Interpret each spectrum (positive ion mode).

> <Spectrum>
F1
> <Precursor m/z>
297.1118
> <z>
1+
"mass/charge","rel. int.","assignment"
"84.9601","45",""
"123.0441","647","C7H7O2+"
"145.0655","72","C10H9O+"
"149.0597","278","C9H9O2+"
"158.9286","51",""
"161.0606","162","C10H9O2+"
"187.0759","356","C12H11O2+"
"204.9353","63",""
"232.9285","380",""
"237.0924","43",""
"250.9393","229",""
"255.1026","50","C16H15O3+"
"279.1016","565","C18H15O3+"
"297.1120","999","precursor"
$$$$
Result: Likely formula C18H16O4 ([M+H]+, ion C18H17O4+). RT = 2.7 min

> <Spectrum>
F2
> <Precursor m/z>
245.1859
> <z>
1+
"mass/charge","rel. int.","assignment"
"55.0548","34",""
"72.0811","999","C4H10N+"
"86.0606","67","C4H8NO+"
"86.0966","549","C5H12N+"
"140.1075","64","C8H14NO+"
"146.1177","634","C7H16NO2+"
"166.1230","32",""
"173.1178","36",""
"209.1289","406",""
"223.0293","48",""
"227.1396","225",""
"245.1886","44","precursor"
$$$$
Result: [M+H]+ of C12H24N2O3; a weak lead is Isoleucylisoleucine, CCC(C)C(N)C(=O)NC(C(=O)O)C(C)CC or something close to it. Likely class: Carboxylic acids and derivatives. RT = 2.7 min

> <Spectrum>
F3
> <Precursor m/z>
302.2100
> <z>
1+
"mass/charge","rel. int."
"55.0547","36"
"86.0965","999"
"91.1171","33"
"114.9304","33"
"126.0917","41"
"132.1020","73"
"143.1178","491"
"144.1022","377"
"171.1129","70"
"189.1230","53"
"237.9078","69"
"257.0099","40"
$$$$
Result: Low-mass fragments fit 144.1022 C7H14NO2+, 132.1020 C6H14NO2+, 86.0965 C5H12N+. Possible markers: 86.0965 (leucine or isoleucine immonium). RT = 2.7 min

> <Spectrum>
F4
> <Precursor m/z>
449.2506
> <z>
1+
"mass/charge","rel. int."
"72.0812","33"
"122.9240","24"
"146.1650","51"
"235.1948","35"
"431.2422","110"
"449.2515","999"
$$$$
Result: Ion formula probably C23H38NaO7+. This scan alone may not settle the call. RT = 2.7 min

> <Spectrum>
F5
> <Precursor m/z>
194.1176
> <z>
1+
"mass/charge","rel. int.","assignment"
"58.0657","201","C3H8N+"
"71.9523","56",""
"107.0494","29","C7H7O+"
"111.9684","68",""
"123.0918","80",""
"129.9790","44",""
"130.9890","31",""
"135.0441","596","C8H7O2+"
"136.0474","30",""
"177.0912","34","C11H13O2+"
"194.1177","999","precursor"
$$$$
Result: [M]+ of C11H16NO2; a weak lead is (4-carboxyphenyl)methyl-trimethylazanium, C[N+](C)(C)Cc1ccc(C(=O)O)cc1 or something close to it. RT = 2.6 min.
Structure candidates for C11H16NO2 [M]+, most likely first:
- (4-carboxyphenyl)methyl-trimethylazanium, C[N+](C)(C)Cc1ccc(C(=O)O)cc1: 47%
- (3-carboxyphenyl)methyl-trimethylazanium, C[N+](C)(C)Cc1cccc(C(=O)O)c1: 6%
- something else: 47%

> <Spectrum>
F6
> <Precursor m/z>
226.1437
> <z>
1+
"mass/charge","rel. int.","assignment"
"55.0548","93","C4H7+"
"83.0857","122","C6H11+"
"97.1014","85","C7H13+"
"98.0602","36",""
"124.1122","140","C8H14N+"
"126.0915","151","C7H12NO+"
"138.1276","183","C9H16N+"
"152.1071","128","C9H14NO+"
"166.1232","153","C10H16NO+"
"194.1175","999","C11H16NO2+"
"195.1208","40",""
"226.1437","45","precursor"
$$$$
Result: Likely formula C12H19NO3 ([M+H]+, ion C12H20NO3+). RT = 2.7 min

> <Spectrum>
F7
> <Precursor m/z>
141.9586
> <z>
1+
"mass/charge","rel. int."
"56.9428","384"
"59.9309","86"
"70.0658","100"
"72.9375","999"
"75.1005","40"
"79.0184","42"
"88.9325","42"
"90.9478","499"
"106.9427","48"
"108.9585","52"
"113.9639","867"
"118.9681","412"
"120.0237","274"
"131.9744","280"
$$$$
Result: Likely inorganic or metal-containing ion. RT = 2.7 min

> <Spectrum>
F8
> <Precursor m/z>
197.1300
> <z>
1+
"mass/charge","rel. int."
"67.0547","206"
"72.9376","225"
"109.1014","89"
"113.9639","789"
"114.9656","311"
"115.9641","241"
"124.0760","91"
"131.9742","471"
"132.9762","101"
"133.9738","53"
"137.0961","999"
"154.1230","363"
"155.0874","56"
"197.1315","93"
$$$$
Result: Low-mass fragments fit 154.1230 C9H16NO+, 137.0961 C9H13O+, 124.0760 C7H10NO+, 109.1014 C8H13+, 67.0547 C5H7+. RT = 2.6 min

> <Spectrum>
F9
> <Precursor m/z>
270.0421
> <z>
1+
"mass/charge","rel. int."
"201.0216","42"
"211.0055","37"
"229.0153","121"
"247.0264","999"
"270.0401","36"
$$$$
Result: Reads as iron adduct ion (FeC10H16NO4+). RT = 2.7 min

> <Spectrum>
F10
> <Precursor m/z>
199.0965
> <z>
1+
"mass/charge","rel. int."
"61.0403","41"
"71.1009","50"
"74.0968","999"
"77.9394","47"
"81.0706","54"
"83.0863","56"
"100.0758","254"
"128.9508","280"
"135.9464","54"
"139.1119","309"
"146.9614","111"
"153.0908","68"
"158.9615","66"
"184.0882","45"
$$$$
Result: Ion formula probably C10H15O4+. This scan alone may not settle the call. Much of the strong signal is not assigned to this ion. RT = 2.6 min

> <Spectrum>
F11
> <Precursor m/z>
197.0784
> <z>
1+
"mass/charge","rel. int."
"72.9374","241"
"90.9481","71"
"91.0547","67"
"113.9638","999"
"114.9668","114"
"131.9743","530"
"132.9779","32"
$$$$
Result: Likely inorganic or metal-containing ion. RT = 2.7 min

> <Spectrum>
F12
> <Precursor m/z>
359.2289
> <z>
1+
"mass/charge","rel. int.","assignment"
"86.0966","999","C5H12N+"
"132.1022","72","C6H14NO2+"
"155.1182","106","C8H15N2O+"
"183.1135","85","C9H15N2O2+"
"200.1395","683","C9H18N3O2+"
"228.1341","140","C10H18N3O3+"
"346.9125","61",""
$$$$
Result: [M+H]+ of C16H30N4O5; a weak lead is Asn-Leu-Ile, CCC(C)C(NC(=O)C(CC(C)C)NC(=O)C(N)CC(N)=O)C(=O)O or something close to it. Likely class: Polypeptides. RT = 2.6 min

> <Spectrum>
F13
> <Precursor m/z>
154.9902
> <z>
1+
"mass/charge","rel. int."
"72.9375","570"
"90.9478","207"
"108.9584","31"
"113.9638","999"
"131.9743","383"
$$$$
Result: Likely inorganic or metal-containing ion. RT = 2.7 min

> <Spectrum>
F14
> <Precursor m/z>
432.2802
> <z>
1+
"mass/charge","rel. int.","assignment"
"87.0440","46","C4H7O2+"
"89.0598","999","C4H9O2+ (piece *CCOCCO)"
"133.0860","589","C6H13O3+ (piece *CCOCCOCCO)"
"177.1122","173","C8H17O4+ (piece *CCOCCOCCOCCO)"
"415.2549","112","C18H39O10+"
$$$$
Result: [M+NH4]+ of C18H38O10, probably Nonaethylene glycol, OCCOCCOCCOCCOCCOCCOCCOCCOCCO. Likely class: Organooxygen compounds. RT = 2.6 min.
Structure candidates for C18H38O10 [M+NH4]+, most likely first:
- Nonaethylene glycol, OCCOCCOCCOCCOCCOCCOCCOCCOCCO: 88%
- something else: 12%

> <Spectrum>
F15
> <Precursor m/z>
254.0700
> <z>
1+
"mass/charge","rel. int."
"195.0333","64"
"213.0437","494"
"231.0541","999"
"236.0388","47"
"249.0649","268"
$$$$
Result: Likely metal adduct ion. RT = 2.7 min

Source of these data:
Organism or sample type: Rattus norvegicus
Instrument: Q Exactive
Preparation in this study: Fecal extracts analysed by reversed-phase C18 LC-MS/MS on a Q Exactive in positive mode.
Material: feces
Treatment: control diet
Setting: chronic disruption of rhythms
Dataset: ONR Primary - Rat - fecal
Repository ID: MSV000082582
